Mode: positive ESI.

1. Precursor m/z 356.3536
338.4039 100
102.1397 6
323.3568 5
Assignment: Composition C22H46NO2+; not identified further. Much of the strong signal is not assigned to this ion. RT = 9.7 min

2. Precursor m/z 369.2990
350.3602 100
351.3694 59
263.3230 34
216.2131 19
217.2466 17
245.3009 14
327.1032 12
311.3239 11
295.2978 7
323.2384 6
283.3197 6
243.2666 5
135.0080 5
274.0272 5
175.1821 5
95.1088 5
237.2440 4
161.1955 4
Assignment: Composition C20H42NaO4+; not identified further. This ion alone may not settle the call. Much of the strong signal is not assigned to this ion. RT = 9.8 min

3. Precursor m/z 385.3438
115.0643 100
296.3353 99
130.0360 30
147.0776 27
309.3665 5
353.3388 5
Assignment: Composition C22H45N2O3+; not identified further. This scan alone may not settle the call. Much of the strong signal is not assigned to this ion. RT = 9.7 min

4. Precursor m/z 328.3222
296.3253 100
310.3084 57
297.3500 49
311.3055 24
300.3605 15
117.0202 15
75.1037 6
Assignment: Tentative composition C20H42NO2+. This scan alone may not settle the call. Much of the strong signal is not assigned to this ion. RT = 9.2 min

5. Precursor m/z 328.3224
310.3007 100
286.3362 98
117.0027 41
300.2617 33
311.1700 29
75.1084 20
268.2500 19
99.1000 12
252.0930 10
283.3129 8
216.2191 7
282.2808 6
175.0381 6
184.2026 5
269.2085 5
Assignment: Tentative composition C20H42NO2+. Much of the strong signal is not assigned to this ion. RT = 9.6 min

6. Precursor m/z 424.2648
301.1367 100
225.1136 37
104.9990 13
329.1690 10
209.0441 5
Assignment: Composition C30H34NO+; not identified further. This scan alone may not settle the call. Much of the strong signal is not assigned to this ion. RT = 9.2 min

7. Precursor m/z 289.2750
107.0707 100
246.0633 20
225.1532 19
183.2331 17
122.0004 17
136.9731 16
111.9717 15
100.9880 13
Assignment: Tentative composition C17H37O3+. This scan alone may not settle the call. RT = 9.1 min

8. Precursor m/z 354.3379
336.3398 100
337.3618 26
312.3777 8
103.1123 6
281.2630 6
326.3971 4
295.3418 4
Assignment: Tentative composition C22H44NO2+. Much of the strong signal is not assigned to this ion. RT = 9.2 min

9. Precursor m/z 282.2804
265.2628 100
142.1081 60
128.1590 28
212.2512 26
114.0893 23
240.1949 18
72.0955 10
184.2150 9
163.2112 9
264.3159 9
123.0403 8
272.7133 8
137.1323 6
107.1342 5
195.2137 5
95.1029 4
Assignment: Tentative composition C18H36NO+. Much of the strong signal is not assigned to this ion. RT = 9.3 min

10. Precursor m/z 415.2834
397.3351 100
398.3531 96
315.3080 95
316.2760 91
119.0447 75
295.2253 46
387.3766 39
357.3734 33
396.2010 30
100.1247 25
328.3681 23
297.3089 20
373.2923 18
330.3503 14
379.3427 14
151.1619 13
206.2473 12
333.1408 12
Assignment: Tentative composition C24H40NaO4+. This ion alone may not settle the call. Much of the strong signal is not assigned to this ion. RT = 9.8 min

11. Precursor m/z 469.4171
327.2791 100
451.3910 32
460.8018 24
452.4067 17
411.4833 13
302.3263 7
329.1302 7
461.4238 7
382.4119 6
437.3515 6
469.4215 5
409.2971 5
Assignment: Tentative composition C31H53N2O+. RT = 9.4 min

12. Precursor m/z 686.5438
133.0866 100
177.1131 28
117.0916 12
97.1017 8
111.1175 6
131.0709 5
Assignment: [M+NH4]+ of C35H72O11; a weak lead is CCCCCCCCCCCCCCCOCCOCCOCCOCCOCCOCCOCCOCCOCCOCCO or something close to it. Class: Organooxygen compounds. RT = 9.3 min.
Peak assignments: 177.1131 C8H17O4+ | 133.0866 C6H13O3+ | 131.0709 C6H11O3+ | 117.0916 C6H13O2+ | 111.1175 C8H15+ | 97.1017 C7H13+
Possible structures for C35H72O11 [M+NH4]+ (probability): CCCCCCCCCCCCCCCOCCOCCOCCOCCOCCOCCOCCOCCOCCOCCO (33%) | something else (67%)

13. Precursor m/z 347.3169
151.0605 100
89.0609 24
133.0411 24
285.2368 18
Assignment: Composition C20H43O4+; not identified further. This scan alone may not settle the call. Much of the strong signal is not assigned to this ion. RT = 9.8 min

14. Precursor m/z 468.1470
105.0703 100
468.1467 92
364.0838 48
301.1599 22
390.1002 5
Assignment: Tentative composition C29H26NOS2+. RT = 9.0 min.
Peak assignments: 468.1467 precursor | 390.1002 C23H20NOS2+ (C6H6 lost) | 364.0838 C21H18NOS2+ (C8H8 lost) | 301.1599 C22H21O+ (C7H5NS2 lost) | 105.0703 C8H9+

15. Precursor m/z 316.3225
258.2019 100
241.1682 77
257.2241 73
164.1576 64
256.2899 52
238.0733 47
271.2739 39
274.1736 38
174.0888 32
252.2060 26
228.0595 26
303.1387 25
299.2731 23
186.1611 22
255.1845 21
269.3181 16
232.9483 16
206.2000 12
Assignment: Tentative composition C19H42NO2+. Much of the strong signal is not assigned to this ion. RT = 9.0 min

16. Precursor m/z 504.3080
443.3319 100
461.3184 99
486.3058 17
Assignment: Tentative composition C23H48NNaO7P+. This scan alone may not settle the call. Much of the strong signal is not assigned to this ion. RT = 9.6 min

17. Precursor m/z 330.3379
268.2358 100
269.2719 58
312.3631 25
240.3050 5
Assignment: Composition C20H44NO2+; not identified further. Much of the strong signal is not assigned to this ion. RT = 9.7 min

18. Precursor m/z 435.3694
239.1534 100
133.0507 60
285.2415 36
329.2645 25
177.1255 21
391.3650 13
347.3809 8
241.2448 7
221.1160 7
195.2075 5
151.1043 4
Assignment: Composition C24H51O6+; not identified further. This scan alone may not settle the call. Much of the strong signal is not assigned to this ion. RT = 9.3 min

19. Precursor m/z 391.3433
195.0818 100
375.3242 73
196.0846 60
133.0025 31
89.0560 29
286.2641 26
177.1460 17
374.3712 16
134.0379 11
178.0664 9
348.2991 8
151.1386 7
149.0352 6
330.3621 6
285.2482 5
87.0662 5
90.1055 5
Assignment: Composition C22H47O5+; not identified further. This scan alone may not settle the call. Much of the strong signal is not assigned to this ion. RT = 9.6 min

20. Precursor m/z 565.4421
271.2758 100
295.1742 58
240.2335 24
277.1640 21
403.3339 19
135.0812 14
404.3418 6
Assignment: By mass alone: 135.0812 C9H11O+. Candidate ion formulas, none certain: C33H61N2O3S+, score 0.22. RT = 9.1 min

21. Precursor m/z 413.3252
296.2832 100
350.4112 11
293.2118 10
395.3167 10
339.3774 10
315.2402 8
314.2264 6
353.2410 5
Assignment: Composition C22H46NaO5+; not identified further. This ion alone may not settle the call. Much of the strong signal is not assigned to this ion. RT = 9.6 min

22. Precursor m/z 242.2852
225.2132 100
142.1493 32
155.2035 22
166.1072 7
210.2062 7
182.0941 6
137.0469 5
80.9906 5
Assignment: Composition C16H36N+; not identified further. Much of the strong signal is not assigned to this ion. RT = 9.2 min

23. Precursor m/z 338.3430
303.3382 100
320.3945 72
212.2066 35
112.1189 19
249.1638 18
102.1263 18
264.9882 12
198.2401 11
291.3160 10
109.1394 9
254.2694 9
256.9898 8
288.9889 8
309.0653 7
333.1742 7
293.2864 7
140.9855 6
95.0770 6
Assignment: Tentative composition C22H44NO+. This scan alone may not settle the call. Much of the strong signal is not assigned to this ion. RT = 9.6 min

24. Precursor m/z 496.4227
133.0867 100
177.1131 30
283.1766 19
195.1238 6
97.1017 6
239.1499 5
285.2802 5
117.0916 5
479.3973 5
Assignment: [M+NH4]+ of C26H54O7; a weak lead is 3,6,9,12,15,18-Hexaoxadotriacontan-1-ol, CCCCCCCCCCCCCCOCCOCCOCCOCCOCCOCCO or something close to it. Class: Organooxygen compounds. RT = 9.1 min.
Peak assignments: 479.3973 C26H55O7+ (NH3 lost) | 283.1766 C12H27O7+ | 239.1499 C10H23O6+ | 195.1238 C8H19O5+ | 117.0916 C6H13O2+ | 97.1017 C7H13+
Possible structures for C26H54O7 [M+NH4]+ (probability): 3,6,9,12,15,18-Hexaoxadotriacontan-1-ol, CCCCCCCCCCCCCCOCCOCCOCCOCCOCCOCCO (41%) | CCCCCCCCCCCCC(C)OCCOCCOCCOCCOCCOCCO (in silico) (7%) | something else (52%)

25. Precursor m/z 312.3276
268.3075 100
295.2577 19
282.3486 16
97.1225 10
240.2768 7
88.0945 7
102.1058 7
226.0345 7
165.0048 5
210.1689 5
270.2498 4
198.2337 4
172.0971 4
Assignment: Composition C20H42NO+; not identified further. This ion alone may not settle the call. Much of the strong signal is not assigned to this ion. RT = 9.7 min

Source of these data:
Species: Homo sapiens
MS platform: LTQ Orbitrap Velos
Strain: HEK293T
Material: cells
Time: 48 h
Project: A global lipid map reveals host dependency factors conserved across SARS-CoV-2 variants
